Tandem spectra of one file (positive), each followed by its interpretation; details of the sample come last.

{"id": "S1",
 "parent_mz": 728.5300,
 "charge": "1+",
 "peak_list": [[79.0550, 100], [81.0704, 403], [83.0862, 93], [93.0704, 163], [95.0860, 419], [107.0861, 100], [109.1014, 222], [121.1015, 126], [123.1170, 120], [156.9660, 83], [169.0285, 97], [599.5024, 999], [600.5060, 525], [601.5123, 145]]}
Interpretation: Low-mass fragments fit 123.1170 C9H15+, 121.1015 C9H13+, 109.1014 C8H13+, 107.0861 C8H11+, 95.0860 C7H11+, 93.0704 C7H9+, 83.0862 C6H11+, 81.0704 C6H9+, 79.0550 C6H7+. Elutes at 403 s.

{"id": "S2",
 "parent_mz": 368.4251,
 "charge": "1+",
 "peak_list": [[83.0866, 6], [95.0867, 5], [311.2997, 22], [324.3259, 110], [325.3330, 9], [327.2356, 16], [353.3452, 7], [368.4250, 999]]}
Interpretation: Ion formula probably C25H54N+. A better scan would help confirm this. Elutes at 405 s.

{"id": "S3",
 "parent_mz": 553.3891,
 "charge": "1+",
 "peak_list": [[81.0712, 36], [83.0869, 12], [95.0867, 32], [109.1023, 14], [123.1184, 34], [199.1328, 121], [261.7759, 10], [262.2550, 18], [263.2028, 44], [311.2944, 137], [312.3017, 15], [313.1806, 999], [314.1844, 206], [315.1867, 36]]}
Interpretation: Ion formula probably C30H58NaO5S+. A better scan would help confirm this. Confidence 0.69. Elutes at 410 s.
Candidates for C30H58O5S [M+Na]+, with the chance of each: 24% Didodecyl 3,3'-sulphinylbispropionate, CCCCCCCCCCCCOC(=O)CC[S+]([O-])CCC(=O)OCCCCCCCCCCCC | 76% something else
Fragment ions: 199.1328 = C11H19O3+ | 311.2944 = C20H39O2+ | 313.1806 = C15H30NaO3S+

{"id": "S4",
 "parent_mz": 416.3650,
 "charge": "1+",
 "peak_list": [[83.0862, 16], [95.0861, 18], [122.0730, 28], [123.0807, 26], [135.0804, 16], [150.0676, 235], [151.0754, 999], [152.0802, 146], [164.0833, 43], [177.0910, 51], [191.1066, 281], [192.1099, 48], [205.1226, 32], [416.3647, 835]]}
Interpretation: Formula candidates: C24H51NO2P+ (score 0.12, explains 83%). Elutes at 411 s.

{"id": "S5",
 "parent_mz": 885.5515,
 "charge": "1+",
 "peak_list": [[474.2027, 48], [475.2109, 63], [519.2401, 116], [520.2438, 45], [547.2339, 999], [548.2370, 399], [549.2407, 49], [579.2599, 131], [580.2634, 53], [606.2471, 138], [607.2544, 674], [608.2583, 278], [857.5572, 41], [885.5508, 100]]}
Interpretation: Likely formula C55H72N4O6 ([M+H]+, ion C55H73N4O6+). Likely class: Tetrapyrroles and derivatives. Confidence 0.88. Elutes at 411 s.
Candidates for C55H72N4O6 [M+H]+, with the chance of each: 30% C=CC1=C(C)C2=NC1=CC1=NC(=C(CC)C1=CO)C=c1[nH]c3c(c1C)C(=O)C(C(=O)OC)C=3C1=NC(=C2)C(C)C1CCC(=O)OCC=C(C)CCCC(C)CCCC(C)CCCC(C)C | 7% C=CC1=C(C)C2=NC1=CC1=NC(=CC3=NC4=C(C5=NC(=C2)C(C)C5CCC(=O)OCC=C(C)CCCC(C)CCCC(C)CCCC(C)C)C(O)(C(=O)OC)C(=O)C4=C3C)C(CC)=C1C | 4% C=CC1=C2C=C3N=C(C=c4[nH]c5c(c4C)C(=O)C(C(=O)OC)C=5C4=NC(=CC(=N2)C1=CO)C(C)C4CCC(=O)OCC=C(C)CCCC(C)CCCC(C)CCCC(C)C)C(CC)=C3C | 59% something else
Fragment ions: 474.2027 = C27H28N3O5+ | 519.2401 = C32H31N4O3+ | 547.2339 = C33H31N4O4+ | 579.2599 = C34H35N4O5+ | 606.2471 = C35H34N4O6+• | 607.2544 = C35H35N4O6+ | 857.5572 = C54H73N4O5+ (CO lost) | 885.5508 = C55H73N4O6+ (precursor)

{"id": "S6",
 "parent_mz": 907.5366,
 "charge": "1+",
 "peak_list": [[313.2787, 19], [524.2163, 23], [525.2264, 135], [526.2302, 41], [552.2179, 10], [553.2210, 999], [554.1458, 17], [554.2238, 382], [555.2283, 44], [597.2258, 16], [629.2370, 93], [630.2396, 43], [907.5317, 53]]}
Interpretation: Ion formula probably C55H72N4NaO6+. Confidence 0.51. Elutes at 412 s.
Candidates for C55H72N4O6 [M+Na]+, with the chance of each: 13% Pheophytin-b, C=Cc1c(C)c2cc3nc(c4c5[nH]c(cc6nc(cc1[nH]2)C(C=O)=C6CC)c(C)c5C(=O)C4C(=O)OC)C(CCC(=O)OCC=C(C)CCCC(C)CCCC(C)CCCC(C)C)C3C | 87% something else
Fragment ions: 553.2210 = C33H30N4NaO3+ | 629.2370 = C35H34N4NaO6+ | 907.5317 = C55H72N4NaO6+ (precursor)

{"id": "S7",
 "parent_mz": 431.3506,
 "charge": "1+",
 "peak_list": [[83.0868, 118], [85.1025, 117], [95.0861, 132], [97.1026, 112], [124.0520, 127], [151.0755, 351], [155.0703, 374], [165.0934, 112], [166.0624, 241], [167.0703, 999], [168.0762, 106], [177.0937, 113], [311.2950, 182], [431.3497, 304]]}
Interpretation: Ion formula probably C28H47O3+. A better scan would help confirm this. Confidence 0.87. Elutes at 413 s.
Candidates for C28H46O3 [M+H]+, with the chance of each: 10% CC(=CCC1=C(O)C(C)=C(C)C(=O)C1=O)CCCC(C)CCCC(C)CCCC(C)C | 3% CC1=C(C)C2=C(CCC(C)(CCCC(C)CCCC(C)CCCC(C)C)O2)C(=O)C1=O | 3% Cc1c(O)cc2c(c1C)OC(C)(CCCC(C)CCCC(C)CCCC(C)C)CC2=O | 84% something else
Fragment ions: 95.0861 = C7H11+ | 124.0520 = C7H8O2+• | 151.0755 = C9H11O2+ | 155.0703 = C8H11O3+ | 166.0624 = C9H10O3+• | 167.0703 = C9H11O3+ | 311.2950 = C20H39O2+ (C8H8O lost) | 431.3497 = C28H47O3+ (precursor)

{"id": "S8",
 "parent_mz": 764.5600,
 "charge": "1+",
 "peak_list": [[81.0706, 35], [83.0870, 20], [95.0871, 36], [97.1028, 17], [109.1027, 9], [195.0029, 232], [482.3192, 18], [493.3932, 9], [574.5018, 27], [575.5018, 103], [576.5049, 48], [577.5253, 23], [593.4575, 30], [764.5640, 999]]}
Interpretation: Ion formula probably C42H79NNaO9+. A better scan would help confirm this. Elutes at 413 s.

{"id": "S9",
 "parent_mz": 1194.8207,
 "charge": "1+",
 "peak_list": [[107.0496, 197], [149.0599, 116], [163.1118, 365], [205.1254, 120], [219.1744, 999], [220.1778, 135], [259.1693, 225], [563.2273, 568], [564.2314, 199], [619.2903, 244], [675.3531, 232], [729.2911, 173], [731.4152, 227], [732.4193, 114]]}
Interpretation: [M+NH4]+ of C73H108O12, probably Antioxidant 1010, CC(C)(C)c1cc(CCC(=O)OCC(COC(=O)CCc2cc(C(C)(C)C)c(O)c(C(C)(C)C)c2)(COC(=O)CCc2cc(C(C)(C)C)c(O)c(C(C)(C)C)c2)COC(=O)CCc2cc(C(C)(C)C)c(O)c(C(C)(C)C)c2)cc(C(C)(C)C)c1O. Confidence 0.83. Elutes at 416 s.
Candidates for C73H108O12 [M+NH4]+, with the chance of each: 83% Antioxidant 1010, CC(C)(C)c1cc(CCC(=O)OCC(COC(=O)CCc2cc(C(C)(C)C)c(O)c(C(C)(C)C)c2)(COC(=O)CCc2cc(C(C)(C)C)c(O)c(C(C)(C)C)c2)COC(=O)CCc2cc(C(C)(C)C)c(O)c(C(C)(C)C)c2)cc(C(C)(C)C)c1O | 17% something else
Fragment ions: 107.0496 = C7H7O+ hydroxybenzyl | 149.0599 = C9H9O2+ | 163.1118 = C11H15O+ | 219.1744 = C15H23O+ | 259.1693 = C17H23O2+ | 675.3531 = C40H51O9+ | 729.2911 = C41H45O12+ | 731.4152 = C44H59O9+

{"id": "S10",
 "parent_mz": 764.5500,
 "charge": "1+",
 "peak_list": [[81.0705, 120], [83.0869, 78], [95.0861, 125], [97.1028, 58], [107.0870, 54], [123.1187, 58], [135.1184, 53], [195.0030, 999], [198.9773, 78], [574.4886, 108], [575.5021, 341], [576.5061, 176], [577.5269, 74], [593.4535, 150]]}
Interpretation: Low-mass fragments fit 95.0861 C7H11+, 81.0705 C6H9+. Elutes at 420 s.

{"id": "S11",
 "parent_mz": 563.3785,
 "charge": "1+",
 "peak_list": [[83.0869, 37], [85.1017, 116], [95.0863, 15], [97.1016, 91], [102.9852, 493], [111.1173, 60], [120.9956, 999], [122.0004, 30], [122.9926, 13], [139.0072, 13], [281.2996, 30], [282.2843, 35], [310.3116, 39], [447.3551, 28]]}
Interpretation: Low-mass fragments fit 111.1173 C8H15+, 97.1016 C7H13+, 85.1017 C6H13+. Elutes at 421 s.

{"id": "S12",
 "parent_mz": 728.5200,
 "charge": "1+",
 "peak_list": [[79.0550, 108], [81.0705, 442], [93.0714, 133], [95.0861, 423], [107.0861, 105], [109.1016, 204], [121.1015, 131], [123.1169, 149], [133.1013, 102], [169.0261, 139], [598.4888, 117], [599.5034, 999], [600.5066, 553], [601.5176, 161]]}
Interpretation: Likely CCCCCC=CCC=CCCCCCCCC(=O)OCC(COP(=O)(O)OC)OC(=O)CCCCCCCC=CCC=CCCCCC or a close isomer (C40H71O8P, [M+NH4]+). Confidence 0.72. Elutes at 429 s.
Candidates for C40H71O8P [M+NH4]+, with the chance of each: 72% CCCCCC=CCC=CCCCCCCCC(=O)OCC(COP(=O)(O)OC)OC(=O)CCCCCCCC=CCC=CCCCCC | 3% CCC=CCC=CCC=CCCCCCCCCCC(=O)OC(COC(=O)CCCCCCCC=CCCCCCC)COP(=O)(O)OC | 25% something else
Fragment ions: 79.0550 = C6H7+ | 81.0705 = C6H9+ | 95.0861 = C7H11+ | 107.0861 = C8H11+ | 109.1016 = C8H13+ | 121.1015 = C9H13+ | 123.1169 = C9H15+ | 133.1013 = C10H13+ | 169.0261 = C4H10O5P+ | 599.5034 = C39H67O4+ (CH8NO4P lost) | 601.5176 = C39H69O4+ (CH6NO4P lost)

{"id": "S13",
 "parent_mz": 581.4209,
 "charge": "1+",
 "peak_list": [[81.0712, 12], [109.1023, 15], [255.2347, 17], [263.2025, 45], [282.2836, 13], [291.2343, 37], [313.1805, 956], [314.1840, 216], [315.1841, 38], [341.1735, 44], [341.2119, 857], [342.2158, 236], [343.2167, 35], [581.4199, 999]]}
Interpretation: Ion formula probably C37H57O5+. A better scan would help confirm this. Confidence 0.78. Elutes at 430 s.
Fragment ions: 263.2025 = C17H27O2+ | 313.1805 = C20H25O3+ | 341.2119 = C22H29O3+ | 581.4199 = C37H57O5+ (precursor)

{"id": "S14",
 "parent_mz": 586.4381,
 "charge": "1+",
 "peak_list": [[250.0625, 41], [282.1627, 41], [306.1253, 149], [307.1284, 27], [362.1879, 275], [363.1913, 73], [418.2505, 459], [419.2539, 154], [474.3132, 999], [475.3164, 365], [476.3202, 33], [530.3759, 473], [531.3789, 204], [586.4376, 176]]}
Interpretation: Likely formula C36H60NO3P ([M+H]+, ion C36H61NO3P+). Likely class: Benzene and substituted derivatives. Confidence 0.83. Elutes at 430 s.
Candidates for C36H60NO3P [M+H]+, with the chance of each: 11% CCCCN(CCCC)P(=O)(Oc1ccc(C(C)(C)C)cc1C(C)(C)C)Oc1ccc(C(C)(C)C)cc1C(C)(C)C (in silico) | 3% CC(C)(C)c1cc(C(C)(C)C)c(OP(N)(=O)Oc2c(C(C)(C)C)cc(C(C)(C)C)cc2C(C)(C)C)c(C(C)(C)C)c1 (in silico) | 86% something else
Fragment ions: 250.0625 = C12H13NO3P+ | 306.1253 = C16H21NO3P+ | 362.1879 = C20H29NO3P+ | 418.2505 = C24H37NO3P+ (C12H24 lost) | 474.3132 = C28H45NO3P+ (C8H16 lost) | 530.3759 = C32H53NO3P+ (C4H8 lost) | 586.4376 = C36H61NO3P+ (precursor)

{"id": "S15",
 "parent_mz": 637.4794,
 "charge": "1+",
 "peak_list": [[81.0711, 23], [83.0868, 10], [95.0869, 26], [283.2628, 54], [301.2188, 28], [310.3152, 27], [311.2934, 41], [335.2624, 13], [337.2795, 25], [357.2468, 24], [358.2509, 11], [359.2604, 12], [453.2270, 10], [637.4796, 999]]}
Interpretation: Ion formula probably C39H66NaO5+. A better scan would help confirm this. Elutes at 430 s.

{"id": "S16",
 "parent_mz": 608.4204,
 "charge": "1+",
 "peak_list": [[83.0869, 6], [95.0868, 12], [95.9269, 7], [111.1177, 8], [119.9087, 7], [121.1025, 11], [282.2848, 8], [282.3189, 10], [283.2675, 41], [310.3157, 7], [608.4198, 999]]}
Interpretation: Ion formula probably C36H60NNaO3P+. Another ion of the same compound would help confirm this. Elutes at 431 s.

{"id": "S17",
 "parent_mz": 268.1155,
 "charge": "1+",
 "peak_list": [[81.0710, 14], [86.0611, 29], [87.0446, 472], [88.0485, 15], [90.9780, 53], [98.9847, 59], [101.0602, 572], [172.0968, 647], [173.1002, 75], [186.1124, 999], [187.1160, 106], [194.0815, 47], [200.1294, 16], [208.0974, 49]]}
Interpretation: Likely formula C11H19NO5 ([M+Na]+, ion C11H19NNaO5+). Likely class: Carboxylic acids and derivatives. Another ion of the same compound would help confirm this. Confidence 0.81. Elutes at 433 s.
Fragment ions: 87.0446 = C4H7O2+ (C7H12NNaO3 lost) | 101.0602 = C5H9O2+ (C6H10NNaO3 lost) | 172.0968 = C8H14NO3+ (C3H5NaO2 lost) | 186.1124 = C9H16NO3+ (C2H3NaO2 lost) | 194.0815 = C10H12NO3+ (CH7NaO2 lost) | 208.0974 = C11H14NO3+ (H5NaO2 lost)

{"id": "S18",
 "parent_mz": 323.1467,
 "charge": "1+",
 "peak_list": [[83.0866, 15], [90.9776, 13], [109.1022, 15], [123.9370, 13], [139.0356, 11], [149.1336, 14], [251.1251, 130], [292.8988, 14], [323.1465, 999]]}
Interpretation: Ion formula probably C15H24NaO6+. A better scan would help confirm this. Confidence 0.77. Elutes at 434 s.
Candidates for C15H24O6 [M+Na]+, with the chance of each: 17% 2-[2-(2-prop-2-enoyloxypropoxy)propoxy]propyl prop-2-enoate, C=CC(=O)OCC(C)OCC(C)OCC(C)OC(=O)C=C | 5% C=CC(=O)OC(C)COCC(C)OCC(C)OC(=O)C=C | 78% something else
Fragment ions: 83.0866 = C6H11+ | 109.1022 = C8H13+ | 149.1336 = C11H17+ (C4H7NaO6 lost) | 251.1251 = C12H20NaO4+ (C3H4O2 lost) | 323.1465 = C15H24NaO6+ (precursor)

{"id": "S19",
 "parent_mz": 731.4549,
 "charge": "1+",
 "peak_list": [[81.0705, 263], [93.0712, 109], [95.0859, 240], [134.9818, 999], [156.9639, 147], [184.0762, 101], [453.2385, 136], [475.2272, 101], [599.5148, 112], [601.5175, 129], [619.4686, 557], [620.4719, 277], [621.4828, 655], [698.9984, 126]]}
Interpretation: Low-mass fragments fit 95.0859 C7H11+, 81.0705 C6H9+. Elutes at 435 s.

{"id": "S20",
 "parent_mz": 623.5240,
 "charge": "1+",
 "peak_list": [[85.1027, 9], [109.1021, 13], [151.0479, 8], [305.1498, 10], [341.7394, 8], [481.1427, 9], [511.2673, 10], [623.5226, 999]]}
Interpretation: Ion formula probably C36H72NaO6+. A better scan would help confirm this. Elutes at 440 s.

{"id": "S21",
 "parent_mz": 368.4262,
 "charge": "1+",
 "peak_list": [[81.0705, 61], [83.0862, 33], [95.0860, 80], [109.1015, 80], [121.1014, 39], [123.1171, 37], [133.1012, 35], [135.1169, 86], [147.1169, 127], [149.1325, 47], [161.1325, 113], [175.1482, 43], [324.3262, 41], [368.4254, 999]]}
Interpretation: Low-mass fragments fit 161.1325 C12H17+, 149.1325 C11H17+, 147.1169 C11H15+, 135.1169 C10H15+, 133.1012 C10H13+, 123.1171 C9H15+, 121.1014 C9H13+, 109.1015 C8H13+, 95.0860 C7H11+, 83.0862 C6H11+, 81.0705 C6H9+. Formula candidates: C25H54N+ (score 0.61, explains 88%). Elutes at 445 s.

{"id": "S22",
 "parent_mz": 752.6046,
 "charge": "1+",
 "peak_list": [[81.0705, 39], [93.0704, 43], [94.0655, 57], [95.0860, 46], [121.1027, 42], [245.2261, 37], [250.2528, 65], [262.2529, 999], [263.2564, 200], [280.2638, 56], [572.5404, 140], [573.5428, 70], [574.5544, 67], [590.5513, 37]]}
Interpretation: Tentatively the lipid HexCer 38:3;O2 (C44H81NO8, [M+H]+). Confidence 0.51. Elutes at 447 s.
Fragment ions: 93.0704 = C7H9+ | 94.0655 = C6H8N+ | 95.0860 = C7H11+ | 250.2528 = C17H32N+ | 262.2529 = C18H32N+ | 280.2638 = C18H34NO+ | 572.5404 = C38H70NO2+ (C6H12O6 lost) | 573.5428 = C42H69+ (C2H13NO8 lost) | 574.5544 = C38H72NO2+ (C6H10O6 lost)

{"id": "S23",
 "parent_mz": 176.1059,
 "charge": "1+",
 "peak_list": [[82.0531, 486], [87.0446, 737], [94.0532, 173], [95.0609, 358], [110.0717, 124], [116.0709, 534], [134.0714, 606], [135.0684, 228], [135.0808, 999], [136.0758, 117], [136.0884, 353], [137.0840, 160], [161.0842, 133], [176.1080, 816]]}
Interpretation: Ion formula probably C11H14NO+. Elutes at 455 s.

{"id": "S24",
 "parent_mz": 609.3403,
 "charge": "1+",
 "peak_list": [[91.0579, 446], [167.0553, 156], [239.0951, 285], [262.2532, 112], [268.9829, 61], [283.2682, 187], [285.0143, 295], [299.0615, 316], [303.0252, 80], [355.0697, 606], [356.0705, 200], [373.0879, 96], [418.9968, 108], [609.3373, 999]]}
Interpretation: Reads as siloxane background ion. Confidence 0.95. Elutes at 457 s.

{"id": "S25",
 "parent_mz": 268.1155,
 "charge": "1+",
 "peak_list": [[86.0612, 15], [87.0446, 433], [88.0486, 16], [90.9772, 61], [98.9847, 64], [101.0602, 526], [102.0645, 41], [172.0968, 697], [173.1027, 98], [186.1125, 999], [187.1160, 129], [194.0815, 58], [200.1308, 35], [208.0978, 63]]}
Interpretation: Likely formula C11H19NO5 ([M+Na]+, ion C11H19NNaO5+). Likely class: Carboxylic acids and derivatives. Another ion of the same compound would help confirm this. Confidence 0.82. Elutes at 457 s.
Fragment ions: 87.0446 = C4H7O2+ (C7H12NNaO3 lost) | 101.0602 = C5H9O2+ (C6H10NNaO3 lost) | 172.0968 = C8H14NO3+ (C3H5NaO2 lost) | 186.1125 = C9H16NO3+ (C2H3NaO2 lost) | 194.0815 = C10H12NO3+ (CH7NaO2 lost) | 208.0978 = C11H14NO3+ (H5NaO2 lost)

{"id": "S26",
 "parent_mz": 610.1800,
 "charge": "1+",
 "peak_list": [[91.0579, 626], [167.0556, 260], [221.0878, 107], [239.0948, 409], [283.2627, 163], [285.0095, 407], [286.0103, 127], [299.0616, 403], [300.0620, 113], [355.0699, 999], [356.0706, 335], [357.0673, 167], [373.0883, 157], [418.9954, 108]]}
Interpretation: Reads as siloxane background ion. Confidence 0.95. Elutes at 459 s.

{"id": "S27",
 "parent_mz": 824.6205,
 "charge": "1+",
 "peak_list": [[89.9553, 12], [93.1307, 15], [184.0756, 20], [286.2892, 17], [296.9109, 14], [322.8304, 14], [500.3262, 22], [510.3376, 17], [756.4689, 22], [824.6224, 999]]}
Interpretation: Ion formula probably C47H87NO8P+. A better scan would help confirm this. Elutes at 459 s.

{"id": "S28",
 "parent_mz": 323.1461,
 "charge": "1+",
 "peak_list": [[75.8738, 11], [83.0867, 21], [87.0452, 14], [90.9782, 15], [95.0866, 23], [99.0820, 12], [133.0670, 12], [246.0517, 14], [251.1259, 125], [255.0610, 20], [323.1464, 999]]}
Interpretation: Ion formula probably C15H24NaO6+. Confidence 0.83. Elutes at 461 s.
Candidates for C15H24O6 [M+Na]+, with the chance of each: 19% 2-[2-(2-prop-2-enoyloxypropoxy)propoxy]propyl prop-2-enoate, C=CC(=O)OCC(C)OCC(C)OCC(C)OC(=O)C=C | 5% C=CC(=O)OC(C)COCC(C)OCC(C)OC(=O)C=C | 76% something else
Fragment ions: 83.0867 = C6H11+ | 87.0452 = C4H7O2+ | 95.0866 = C7H11+ | 251.1259 = C12H20NaO4+ (C3H4O2 lost) | 323.1464 = C15H24NaO6+ (precursor)

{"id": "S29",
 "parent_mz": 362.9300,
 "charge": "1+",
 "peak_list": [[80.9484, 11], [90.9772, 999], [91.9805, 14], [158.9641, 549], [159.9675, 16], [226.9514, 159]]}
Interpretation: Probably not a sample metabolite as such: salt cluster ion, C2H9O10SNa6+. Confidence 0.97. Elutes at 466 s.

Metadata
Organism: Zea mays
Acquired on: Q-Exactive
Study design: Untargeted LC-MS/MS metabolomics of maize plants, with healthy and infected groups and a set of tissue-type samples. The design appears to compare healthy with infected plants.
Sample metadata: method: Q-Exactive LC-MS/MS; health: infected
Title: 3D-Maize I
Keywords: Maize, Metabolomics, LC-MS/MS
